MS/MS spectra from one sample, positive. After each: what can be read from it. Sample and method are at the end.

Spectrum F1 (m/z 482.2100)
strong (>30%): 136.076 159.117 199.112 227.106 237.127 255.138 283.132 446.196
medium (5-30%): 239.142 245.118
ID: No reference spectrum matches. Tentative formulas, best first: C26H32N3O4S+ (score 0.11, explains 95%). Fragments with one fitting formula: 159.117 C12H15+, 136.076 C8H10NO+. Possible markers: 136.076 (tyrosine immonium). Retention 307 s.

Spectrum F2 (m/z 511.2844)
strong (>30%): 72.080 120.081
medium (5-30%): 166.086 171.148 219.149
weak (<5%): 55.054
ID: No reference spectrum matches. Tentative formulas, best first: C22H43N2O11+ (score 0.21, explains 93%). Fragments with one fitting formula: 120.081 C8H10N+, 72.080 C4H10N+. Possible markers: 120.081 (phenylalanine immonium). Retention 304 s.

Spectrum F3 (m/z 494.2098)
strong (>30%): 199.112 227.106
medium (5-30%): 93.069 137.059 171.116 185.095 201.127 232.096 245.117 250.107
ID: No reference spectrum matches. No formula scored well. Fragments with one fitting formula: 171.116 C13H15+, 93.069 C7H9+. Retention 314 s.

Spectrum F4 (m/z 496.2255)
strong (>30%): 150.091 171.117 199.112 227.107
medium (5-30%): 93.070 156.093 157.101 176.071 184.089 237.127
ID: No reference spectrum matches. No formula scored well. Fragments with one fitting formula: 171.117 C13H15+, 157.101 C12H13+, 93.070 C7H9+. Retention 321 s.

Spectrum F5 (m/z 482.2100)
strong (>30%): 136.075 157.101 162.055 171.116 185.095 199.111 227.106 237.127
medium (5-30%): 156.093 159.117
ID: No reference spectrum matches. Tentative formulas, best first: C34H28NO2+ (score 0.32, explains 97%). Fragments with one fitting formula: 171.116 C13H15+, 159.117 C12H15+, 157.101 C12H13+. Retention 314 s.

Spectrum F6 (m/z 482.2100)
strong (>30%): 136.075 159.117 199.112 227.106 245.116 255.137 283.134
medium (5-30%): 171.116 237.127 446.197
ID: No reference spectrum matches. Tentative formulas, best first: C26H32N3O4S+ (score 0.11, explains 95%). Fragments with one fitting formula: 159.117 C12H15+. Retention 316 s.

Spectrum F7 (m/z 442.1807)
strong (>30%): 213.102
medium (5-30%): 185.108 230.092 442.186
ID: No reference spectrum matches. Tentative formulas, best first: C19H28N3O9+ (score 0.24, explains 87%). Retention 307 s.

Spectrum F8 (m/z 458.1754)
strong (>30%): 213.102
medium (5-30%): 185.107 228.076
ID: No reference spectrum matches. No formula scored well. Retention 315 s.

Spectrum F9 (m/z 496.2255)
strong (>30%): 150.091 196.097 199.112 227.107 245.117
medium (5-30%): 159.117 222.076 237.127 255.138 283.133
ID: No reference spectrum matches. No formula scored well. Fragments with one fitting formula: 159.117 C12H15+. Retention 321 s.

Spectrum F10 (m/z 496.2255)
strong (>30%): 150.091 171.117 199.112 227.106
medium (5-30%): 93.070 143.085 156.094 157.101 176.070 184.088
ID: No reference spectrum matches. No formula scored well. Fragments with one fitting formula: 171.117 C13H15+, 157.101 C12H13+, 143.085 C11H11+, 93.070 C7H9+. Retention 318 s.

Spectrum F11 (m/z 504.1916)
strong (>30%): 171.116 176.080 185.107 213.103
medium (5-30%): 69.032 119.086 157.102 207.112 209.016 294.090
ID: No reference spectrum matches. No formula scored well. Fragments with one fitting formula: 171.116 C13H15+, 157.102 C12H13+, 119.086 C9H11+. Retention 313 s.

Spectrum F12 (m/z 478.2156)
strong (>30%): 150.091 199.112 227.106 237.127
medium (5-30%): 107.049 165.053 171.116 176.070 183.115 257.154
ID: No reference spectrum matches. No formula scored well. Fragments with one fitting formula: 171.116 C13H15+. Retention 320 s.

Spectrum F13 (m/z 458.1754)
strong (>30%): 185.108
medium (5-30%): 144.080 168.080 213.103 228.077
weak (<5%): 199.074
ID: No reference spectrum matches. Tentative formulas, best first: C19H28N3O10+ (score 0.30, explains 96%); C15H34NNaO11P+ (score 0.10, explains 100%). Fragments with one fitting formula: 144.080 C10H10N+. Retention 318 s.

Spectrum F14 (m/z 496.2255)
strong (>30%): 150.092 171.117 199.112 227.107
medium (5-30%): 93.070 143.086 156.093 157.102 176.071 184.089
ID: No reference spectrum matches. No formula scored well. Fragments with one fitting formula: 171.117 C13H15+, 157.102 C12H13+, 150.092 C9H12NO+, 143.086 C11H11+, 93.070 C7H9+. Retention 319 s.

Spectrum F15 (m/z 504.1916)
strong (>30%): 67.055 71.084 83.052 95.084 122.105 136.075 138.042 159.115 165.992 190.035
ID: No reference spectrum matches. No formula scored well. Fragments with one fitting formula: 71.084 C5H11+, 67.055 C5H7+. Retention 305 s.

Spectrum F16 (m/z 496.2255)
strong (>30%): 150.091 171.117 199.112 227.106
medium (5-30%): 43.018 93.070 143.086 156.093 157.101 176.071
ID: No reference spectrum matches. Tentative formulas, best first: C35H30NO2+ (score 0.08, explains 100%). Fragments with one fitting formula: 171.117 C13H15+, 157.101 C12H13+, 143.086 C11H11+, 93.070 C7H9+, 43.018 C2H3O+. Retention 317 s.

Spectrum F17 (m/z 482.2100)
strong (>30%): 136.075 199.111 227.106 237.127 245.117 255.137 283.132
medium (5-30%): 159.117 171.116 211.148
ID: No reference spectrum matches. Tentative formulas, best first: C26H32N3O4S+ (score 0.30, explains 92%). Fragments with one fitting formula: 171.116 C13H15+, 159.117 C12H15+. Retention 314 s.

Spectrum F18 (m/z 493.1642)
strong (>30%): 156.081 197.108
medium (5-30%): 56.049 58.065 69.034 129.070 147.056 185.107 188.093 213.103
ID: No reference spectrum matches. Tentative formulas, best first: C19H29N2O13+ (score 0.11, explains 93%). Fragments with one fitting formula: 156.081 C11H10N+, 129.070 C10H9+, 69.034 C4H5O+, 58.065 C3H8N+, 56.049 C3H6N+. Retention 309 s.

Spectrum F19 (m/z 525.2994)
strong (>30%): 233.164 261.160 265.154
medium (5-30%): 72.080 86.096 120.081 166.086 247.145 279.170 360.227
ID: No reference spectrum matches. No formula scored well. Fragments with one fitting formula: 120.081 C8H10N+, 86.096 C5H12N+, 72.080 C4H10N+. Possible markers: 120.081 (phenylalanine immonium), 86.096 (leucine or isoleucine immonium). Retention 316 s.

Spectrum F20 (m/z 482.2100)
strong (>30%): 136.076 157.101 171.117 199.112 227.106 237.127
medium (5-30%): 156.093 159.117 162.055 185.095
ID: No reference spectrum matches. Tentative formulas, best first: C34H28NO2+ (score 0.24, explains 100%). Fragments with one fitting formula: 171.117 C13H15+, 159.117 C12H15+, 157.101 C12H13+. Retention 311 s.

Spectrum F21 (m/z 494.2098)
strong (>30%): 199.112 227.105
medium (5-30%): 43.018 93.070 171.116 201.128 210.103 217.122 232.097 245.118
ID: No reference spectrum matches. No formula scored well. Fragments with one fitting formula: 171.116 C13H15+, 93.070 C7H9+, 43.018 C2H3O+. Retention 317 s.

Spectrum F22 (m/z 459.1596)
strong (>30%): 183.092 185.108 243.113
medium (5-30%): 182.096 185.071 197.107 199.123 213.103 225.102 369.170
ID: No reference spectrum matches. Tentative formulas, best first: C19H27N2O11+ (score 0.43, explains 93%). Retention 310 s.

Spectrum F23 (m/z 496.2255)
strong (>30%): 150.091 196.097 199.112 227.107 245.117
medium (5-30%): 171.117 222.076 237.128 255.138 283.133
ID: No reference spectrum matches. No formula scored well. Fragments with one fitting formula: 171.117 C13H15+. Retention 318 s.

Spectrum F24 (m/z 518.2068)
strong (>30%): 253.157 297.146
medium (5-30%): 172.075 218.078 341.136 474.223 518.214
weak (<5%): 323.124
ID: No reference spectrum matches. Tentative formulas, best first: C23H38NO8P2+ (score 0.27, explains 95%). Retention 318 s.

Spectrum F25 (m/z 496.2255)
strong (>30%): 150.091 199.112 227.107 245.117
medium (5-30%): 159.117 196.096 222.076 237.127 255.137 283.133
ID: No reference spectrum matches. No formula scored well. Fragments with one fitting formula: 159.117 C12H15+. Retention 317 s.

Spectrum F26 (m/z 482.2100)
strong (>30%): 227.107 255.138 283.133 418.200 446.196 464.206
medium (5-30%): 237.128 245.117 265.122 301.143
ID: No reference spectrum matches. No formula scored well. Retention 309 s.

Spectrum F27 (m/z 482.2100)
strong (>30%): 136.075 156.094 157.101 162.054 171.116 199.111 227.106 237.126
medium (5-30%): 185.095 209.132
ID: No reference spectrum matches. Tentative formulas, best first: C34H28NO2+ (score 0.26, explains 96%). Fragments with one fitting formula: 171.116 C13H15+, 157.101 C12H13+. Retention 316 s.

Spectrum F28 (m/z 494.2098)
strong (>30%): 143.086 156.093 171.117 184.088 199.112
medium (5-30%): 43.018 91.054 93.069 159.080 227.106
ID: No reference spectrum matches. No formula scored well. Fragments with one fitting formula: 171.117 C13H15+, 143.086 C11H11+, 93.069 C7H9+, 91.054 C7H7+, 43.018 C2H3O+. Possible markers: 91.054 (benzyl or tropylium). Retention 314 s.

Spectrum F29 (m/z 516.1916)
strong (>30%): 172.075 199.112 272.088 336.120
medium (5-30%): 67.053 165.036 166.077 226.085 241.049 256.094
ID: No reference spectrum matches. No formula scored well. Retention 316 s.

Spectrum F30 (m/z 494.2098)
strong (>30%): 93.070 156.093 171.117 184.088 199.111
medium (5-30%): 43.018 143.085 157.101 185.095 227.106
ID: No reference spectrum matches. No formula scored well. Fragments with one fitting formula: 171.117 C13H15+, 157.101 C12H13+, 143.085 C11H11+, 93.070 C7H9+, 43.018 C2H3O+. Retention 313 s.

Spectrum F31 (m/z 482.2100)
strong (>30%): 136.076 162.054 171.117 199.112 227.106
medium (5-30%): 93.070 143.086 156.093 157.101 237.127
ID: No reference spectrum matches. Tentative formulas, best first: C34H28NO2+ (score 0.24, explains 100%). Fragments with one fitting formula: 171.117 C13H15+, 157.101 C12H13+, 143.086 C11H11+, 93.070 C7H9+. Retention 309 s.

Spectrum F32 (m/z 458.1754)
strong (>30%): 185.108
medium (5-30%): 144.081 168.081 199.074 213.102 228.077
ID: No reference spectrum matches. Tentative formulas, best first: C19H28N3O10+ (score 0.34, explains 95%); C15H34NNaO11P+ (score 0.09, explains 100%). Fragments with one fitting formula: 144.081 C10H10N+. Retention 320 s.

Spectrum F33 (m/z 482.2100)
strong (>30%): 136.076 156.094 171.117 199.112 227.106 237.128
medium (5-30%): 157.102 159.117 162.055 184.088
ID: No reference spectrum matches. Tentative formulas, best first: C34H28NO2+ (score 0.24, explains 100%). Fragments with one fitting formula: 171.117 C13H15+, 159.117 C12H15+, 157.102 C12H13+. Retention 307 s.

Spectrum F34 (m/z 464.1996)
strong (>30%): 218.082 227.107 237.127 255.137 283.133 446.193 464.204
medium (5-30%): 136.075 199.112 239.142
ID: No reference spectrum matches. No formula scored well. Retention 305 s.

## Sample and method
Organism or sample type: Penicillium atrosanguineum
MS platform: 6545 Q-TOF LC/MS
Preparation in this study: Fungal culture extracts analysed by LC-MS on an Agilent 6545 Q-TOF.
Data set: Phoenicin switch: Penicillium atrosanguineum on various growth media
